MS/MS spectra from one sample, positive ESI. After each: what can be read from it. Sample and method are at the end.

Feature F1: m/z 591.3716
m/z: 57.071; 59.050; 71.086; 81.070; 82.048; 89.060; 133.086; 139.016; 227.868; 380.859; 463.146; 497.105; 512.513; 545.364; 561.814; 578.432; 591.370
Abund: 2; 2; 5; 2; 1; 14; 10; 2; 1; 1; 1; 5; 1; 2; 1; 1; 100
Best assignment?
Fragments with one fitting formula: 133.086 C6H13O3+, 89.060 C4H9O2+, 81.070 C6H9+, 71.086 C5H11+, 59.050 C3H7O+. Formula: undetermined. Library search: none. Observed at 27.2 min.

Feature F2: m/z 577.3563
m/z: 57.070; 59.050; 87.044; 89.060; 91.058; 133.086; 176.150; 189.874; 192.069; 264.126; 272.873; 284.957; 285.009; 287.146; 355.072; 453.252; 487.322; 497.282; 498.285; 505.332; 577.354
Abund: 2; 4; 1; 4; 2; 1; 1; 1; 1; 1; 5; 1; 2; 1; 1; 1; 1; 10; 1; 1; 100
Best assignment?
Fragments with one fitting formula: 133.086 C6H13O3+, 89.060 C4H9O2+, 87.044 C4H7O2+, 59.050 C3H7O+, 57.070 C4H9+. Formula: undetermined. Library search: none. Observed at 27.6 min.

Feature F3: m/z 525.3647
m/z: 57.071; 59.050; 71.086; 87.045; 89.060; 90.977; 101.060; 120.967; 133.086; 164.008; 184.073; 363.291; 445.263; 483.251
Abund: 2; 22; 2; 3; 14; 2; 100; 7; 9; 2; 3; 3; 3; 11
annotation: -; C3H7O+; -; -; C4H9O2+; -; C5H9O2+; -; C6H13O3+; -; -; -; -; -
Which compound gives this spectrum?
Ion C26H53O10+, likely [M+H]+ of C26H52O10; structure open. Estimated probability 0.89. Observed at 28.6 min.
Structure candidates for C26H52O10 [M+H]+, most likely first: CC(=O)OCC(C)OCC(C)OCC(C)OCC(C)OCC(C)OCC(C)OCC(C)OCC(C)O (in silico), p=7%; CC(=O)OC(C)COC(C)COC(C)COC(C)COC(C)COC(C)COC(C)COC(C)CO (in silico), p=5%; CC(=O)OCCCOCCCOCCCOCCCOCCCOCCCOCCCOCCCO, p=4%; other, p=84%

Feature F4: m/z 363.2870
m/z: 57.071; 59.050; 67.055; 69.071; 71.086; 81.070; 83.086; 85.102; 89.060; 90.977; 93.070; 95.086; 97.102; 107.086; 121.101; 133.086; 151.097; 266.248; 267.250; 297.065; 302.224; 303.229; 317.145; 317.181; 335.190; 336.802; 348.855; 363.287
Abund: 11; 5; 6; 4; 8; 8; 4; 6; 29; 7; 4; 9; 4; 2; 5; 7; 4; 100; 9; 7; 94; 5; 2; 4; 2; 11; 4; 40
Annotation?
Composition C21H40NaO3+; not identified further. May be an in-source fragment. Observed at 27.8 min.

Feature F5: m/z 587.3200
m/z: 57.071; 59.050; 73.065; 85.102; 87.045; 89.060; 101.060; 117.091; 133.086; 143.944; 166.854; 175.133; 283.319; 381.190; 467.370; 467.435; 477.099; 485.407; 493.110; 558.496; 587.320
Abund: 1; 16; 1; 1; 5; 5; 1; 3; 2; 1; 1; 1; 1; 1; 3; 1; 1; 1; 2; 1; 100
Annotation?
Fragments with one fitting formula: 117.091 C6H13O2+, 101.060 C5H9O2+, 89.060 C4H9O2+, 87.045 C4H7O2+, 85.102 C6H13+, 73.065 C4H9O+. Formula: undetermined. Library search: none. Observed at 28.3 min.

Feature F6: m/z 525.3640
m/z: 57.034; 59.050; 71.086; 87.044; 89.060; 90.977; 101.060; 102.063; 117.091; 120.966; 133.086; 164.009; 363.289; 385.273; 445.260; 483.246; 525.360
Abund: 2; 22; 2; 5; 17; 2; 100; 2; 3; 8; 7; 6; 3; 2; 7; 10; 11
annotation: -; C3H7O+; -; C4H7O2+; C4H9O2+; -; C5H9O2+; -; -; -; C6H13O3+; -; -; -; -; -; precursor
Which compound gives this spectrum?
Ion C26H53O10+, likely [M+H]+ of C26H52O10; structure open. Estimated probability 0.89. Observed at 28.2 min.
Structure candidates for C26H52O10 [M+H]+, most likely first: CC(=O)OCC(C)OCC(C)OCC(C)OCC(C)OCC(C)OCC(C)OCC(C)OCC(C)O (in silico), p=7%; CC(=O)OC(C)COC(C)COC(C)COC(C)COC(C)COC(C)COC(C)COC(C)CO (in silico), p=5%; CC(=O)OCCCOCCCOCCCOCCCOCCCOCCCOCCCOCCCO, p=4%; other, p=84%

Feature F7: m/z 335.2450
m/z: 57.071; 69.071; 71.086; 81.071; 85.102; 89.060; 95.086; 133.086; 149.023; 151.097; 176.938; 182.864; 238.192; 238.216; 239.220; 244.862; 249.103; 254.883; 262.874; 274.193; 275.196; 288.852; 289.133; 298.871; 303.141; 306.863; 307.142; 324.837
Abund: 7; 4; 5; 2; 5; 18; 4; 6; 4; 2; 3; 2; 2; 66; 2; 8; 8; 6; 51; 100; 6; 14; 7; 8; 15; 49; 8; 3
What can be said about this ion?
Fragments with one fitting formula: 133.086 C6H13O3+, 89.060 C4H9O2+, 85.102 C6H13+, 71.086 C5H11+. Formula: undetermined. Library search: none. Observed at 28.5 min.

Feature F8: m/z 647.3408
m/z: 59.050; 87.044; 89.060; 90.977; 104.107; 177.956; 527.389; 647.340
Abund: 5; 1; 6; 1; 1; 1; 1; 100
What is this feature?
Fragments with one fitting formula: 104.107 C5H14NO+, 89.060 C4H9O2+, 87.044 C4H7O2+, 59.050 C3H7O+. Formula: undetermined. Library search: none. Observed at 28.6 min.

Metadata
Sample origin: Bathymodiolus gladius
Acquired on: Q Exactive
Preparation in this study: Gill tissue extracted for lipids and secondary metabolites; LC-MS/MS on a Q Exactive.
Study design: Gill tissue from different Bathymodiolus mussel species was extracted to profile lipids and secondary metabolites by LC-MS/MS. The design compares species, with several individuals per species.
Material: gill tissue
Title: Bathymodiolus comp
MassIVE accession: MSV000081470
